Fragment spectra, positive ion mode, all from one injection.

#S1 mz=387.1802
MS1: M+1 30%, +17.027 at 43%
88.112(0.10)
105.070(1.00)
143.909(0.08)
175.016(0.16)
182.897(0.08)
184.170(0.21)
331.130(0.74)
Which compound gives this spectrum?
Best ion formula, uncertain: C22H27O6+. This scan alone may not settle the call. It comes off at 1.0 min. CE 30.

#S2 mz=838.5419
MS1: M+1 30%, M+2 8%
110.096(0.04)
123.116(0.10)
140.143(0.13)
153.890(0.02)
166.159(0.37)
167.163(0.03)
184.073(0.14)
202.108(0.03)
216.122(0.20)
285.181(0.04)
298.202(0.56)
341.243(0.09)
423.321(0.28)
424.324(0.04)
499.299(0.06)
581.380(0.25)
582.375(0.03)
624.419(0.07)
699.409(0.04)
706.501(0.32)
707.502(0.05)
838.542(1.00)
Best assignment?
By mass alone: 166.159 C11H20N+, 140.143 C9H18N+, 123.116 C9H15+, 110.096 C7H12N+. It comes off at 1.1 min. CE 30.

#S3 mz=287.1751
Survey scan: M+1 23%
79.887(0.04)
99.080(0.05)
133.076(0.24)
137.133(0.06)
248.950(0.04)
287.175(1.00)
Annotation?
Best ion formula, uncertain: C17H23N2O2+. (p = 0.53). It comes off at 1.1 min. CE 30.
Annotated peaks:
- 99.080 C6H11O+
- 133.076 C8H9N2+
- 137.133 C10H17+
- 287.175 C17H23N2O2+ precursor

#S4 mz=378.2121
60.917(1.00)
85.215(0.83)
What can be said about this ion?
Best ion formula, uncertain: C17H32NO8+. This scan alone may not settle the call. It comes off at 1.1 min. CE 30.

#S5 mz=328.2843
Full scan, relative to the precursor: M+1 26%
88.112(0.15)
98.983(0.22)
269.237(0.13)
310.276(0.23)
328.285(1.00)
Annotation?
Best ion formula, uncertain: C19H38NO3+. This scan alone may not settle the call. It comes off at 1.1 min. CE 30.

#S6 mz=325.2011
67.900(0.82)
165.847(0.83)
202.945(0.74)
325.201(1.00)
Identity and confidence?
Best ion formula, uncertain: C18H29O5+. This scan alone may not settle the call. The spectrum may be mixed. It comes off at 1.1 min. CE 30.

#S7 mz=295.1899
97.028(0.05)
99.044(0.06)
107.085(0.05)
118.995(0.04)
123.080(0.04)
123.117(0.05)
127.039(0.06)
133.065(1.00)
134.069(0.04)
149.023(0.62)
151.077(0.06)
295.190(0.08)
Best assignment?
By mass alone: 107.085 C8H11+, 99.044 C5H7O2+, 97.028 C5H5O2+. The spectrum may be mixed. It comes off at 1.1 min. CE 30.

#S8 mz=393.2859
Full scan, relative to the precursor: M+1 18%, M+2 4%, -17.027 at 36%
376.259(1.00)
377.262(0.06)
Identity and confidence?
Best ion formula, uncertain: C21H37N4O3+. (p = 0.60). It comes off at 1.1 min. CE 30.
Annotated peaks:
- 376.259 C21H34N3O3+ loss of NH3
Candidates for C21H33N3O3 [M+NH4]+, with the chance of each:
- CC(C)(C)C(=O)Nc1cc(NC(=O)C(C)(C)C)cc(NC(=O)C(C)(C)C)c1, p=0.46
- none of these, p=0.54

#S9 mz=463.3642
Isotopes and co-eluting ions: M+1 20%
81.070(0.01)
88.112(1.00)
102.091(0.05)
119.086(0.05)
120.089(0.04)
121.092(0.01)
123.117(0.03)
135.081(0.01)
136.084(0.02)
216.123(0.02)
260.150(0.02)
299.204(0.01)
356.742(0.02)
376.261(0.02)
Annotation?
Formula candidates: C26H47N4O3+, score 0.76. The first would be C26H46N4O3 as [M+H]+. Assuming C26H47N4O3+: fragment formulas: 119.086 C9H11+, 102.091 C5H12NO+, 88.112 C5H14N+. It comes off at 1.1 min. CE 30.

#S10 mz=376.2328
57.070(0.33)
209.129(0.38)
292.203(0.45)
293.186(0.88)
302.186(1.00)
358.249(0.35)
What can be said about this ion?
Best ion formula, uncertain: C18H34NO7+. This scan alone may not settle the call. The spectrum may be mixed. It comes off at 1.1 min. CE 30.

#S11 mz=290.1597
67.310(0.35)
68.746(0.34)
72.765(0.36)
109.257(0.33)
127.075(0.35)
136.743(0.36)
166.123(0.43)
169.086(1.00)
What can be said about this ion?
Best ion formula, uncertain: C13H24NO6+. (p = 0.56). It comes off at 1.1 min. CE 30.
Annotated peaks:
- 127.075 C7H11O2+
- 166.123 C10H16NO+
- 169.086 C9H13O3+

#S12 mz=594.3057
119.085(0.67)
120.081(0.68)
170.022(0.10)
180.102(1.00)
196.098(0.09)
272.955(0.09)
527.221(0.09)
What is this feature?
By mass alone: 120.081 C8H10N+, 119.085 C9H11+. It comes off at 1.1 min. CE 30.

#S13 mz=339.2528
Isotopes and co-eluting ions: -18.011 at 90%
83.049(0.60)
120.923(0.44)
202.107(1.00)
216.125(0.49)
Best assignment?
Best ion formula, uncertain: C20H35O4+. Some main peaks are unassigned, so the spectrum may be mixed. It comes off at 1.1 min. CE 30.

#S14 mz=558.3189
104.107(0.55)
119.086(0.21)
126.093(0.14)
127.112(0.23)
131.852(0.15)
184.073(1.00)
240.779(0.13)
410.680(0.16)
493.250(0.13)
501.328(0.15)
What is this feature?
Best ion formula, uncertain: C28H49NO8P+. (p = 0.68). It comes off at 1.1 min. CE 30.
Annotated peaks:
- 104.107 C5H14NO+
- 119.086 C9H11+
- 127.112 C8H15O+
- 184.073 C5H15NO4P+

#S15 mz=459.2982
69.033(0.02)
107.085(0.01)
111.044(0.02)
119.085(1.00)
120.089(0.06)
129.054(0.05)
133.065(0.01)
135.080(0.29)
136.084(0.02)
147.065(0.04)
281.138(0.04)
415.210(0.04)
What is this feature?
Formula candidates: C23H44N2O5P+, score 0.79. The first would be C23H43N2O5P as [M+H]+. Assuming C23H44N2O5P+: main product ions: 135.080 C9H11O+, 119.085 C9H11+. It comes off at 1.1 min. CE 30.

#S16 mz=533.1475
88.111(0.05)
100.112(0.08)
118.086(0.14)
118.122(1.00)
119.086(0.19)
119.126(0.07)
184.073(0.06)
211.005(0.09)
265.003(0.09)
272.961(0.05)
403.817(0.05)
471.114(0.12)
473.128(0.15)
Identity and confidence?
By mass alone: 119.086 C9H11+, 118.122 C6H16NO+, 118.086 C5H12NO2+, 100.112 C6H14N+. It comes off at 1.1 min. CE 30.

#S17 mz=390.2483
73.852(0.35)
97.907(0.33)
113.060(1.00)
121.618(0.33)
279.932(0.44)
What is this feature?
Best ion formula, uncertain: C19H36NO7+. Some main peaks are unassigned, so the spectrum may be mixed. It comes off at 1.1 min. CE 30.

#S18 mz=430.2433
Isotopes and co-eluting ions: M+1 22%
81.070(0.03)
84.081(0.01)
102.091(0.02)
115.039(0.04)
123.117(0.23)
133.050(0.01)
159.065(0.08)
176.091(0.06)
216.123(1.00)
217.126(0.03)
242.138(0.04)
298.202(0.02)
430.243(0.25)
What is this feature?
Likely COC(=O)CCC(=O)OCCN1C(C)(C)CC(OC(=O)CCC(=O)OC)CC1(C)C (C21H35NO8, [M+H]+). Likely class: Carboxylic acids and derivatives. (p = 0.78). It comes off at 1.1 min. CE 30.
Annotated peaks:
- 115.039 C5H7O3+ from *C(=O)CCC(=O)OC
- 123.117 C9H15+
- 159.065 C7H11O4+ from *CCOC(=O)CCC(=O)OC
- 176.091 C7H14NO4+
- 216.123 C10H18NO4+
- 242.138 C12H20NO4+
- 430.243 C21H36NO8+ precursor
Candidates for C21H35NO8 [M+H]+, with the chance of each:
- COC(=O)CCC(=O)OCCN1C(C)(C)CC(OC(=O)CCC(=O)OC)CC1(C)C, p=0.78
- none of these, p=0.22

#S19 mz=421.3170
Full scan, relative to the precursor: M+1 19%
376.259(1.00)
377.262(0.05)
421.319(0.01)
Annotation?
Best ion formula, uncertain: C23H41N4O3+. (p = 0.51). It comes off at 1.1 min. CE 30.
Annotated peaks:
- 376.259 C21H34N3O3+ loss of C2H7N
- 421.319 C23H41N4O3+ precursor

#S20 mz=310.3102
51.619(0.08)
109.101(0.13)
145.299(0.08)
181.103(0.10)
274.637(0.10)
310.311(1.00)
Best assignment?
The ion is C20H40NO+. This scan alone may not settle the call. It comes off at 1.1 min. CE 30.

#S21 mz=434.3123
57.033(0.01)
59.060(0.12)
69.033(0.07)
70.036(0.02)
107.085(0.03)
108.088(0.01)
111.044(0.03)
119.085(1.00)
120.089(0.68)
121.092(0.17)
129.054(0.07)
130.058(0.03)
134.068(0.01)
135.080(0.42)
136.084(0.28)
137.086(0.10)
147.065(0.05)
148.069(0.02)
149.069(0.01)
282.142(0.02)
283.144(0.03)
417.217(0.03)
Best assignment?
Best ion formula, uncertain: C23H40N5O3+. Another ion of the same compound would help confirm this. (p = 0.72) The spectrum may be mixed. It comes off at 1.1 min. CE 30.
Annotated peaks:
- 59.060 C2H7N2+
- 69.033 C4H5O+
- 119.085 C9H11+
- 129.054 C6H9O3+
- 135.080 C9H11O+

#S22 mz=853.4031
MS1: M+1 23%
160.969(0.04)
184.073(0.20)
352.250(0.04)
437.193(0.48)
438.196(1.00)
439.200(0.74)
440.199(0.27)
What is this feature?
Best ion formula, uncertain: C48H60NaO12+. The selected precursor is its M+2 isotope peak. (p = 0.51). It comes off at 1.1 min. CE 30.

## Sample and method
Organism: Caenorhabditis elegans
Mass spectrometer: Thermo Orbitrap ID-X Tribrid
Genotype: wild type
Method: positive mode lipidomics, C18
Material: whole worms (day 1 adults)
Medium: NGM plates with OP50, 51 mM NaCl
Time: day 1 adult
Run details: sample source: C.Elegans tissue
Study: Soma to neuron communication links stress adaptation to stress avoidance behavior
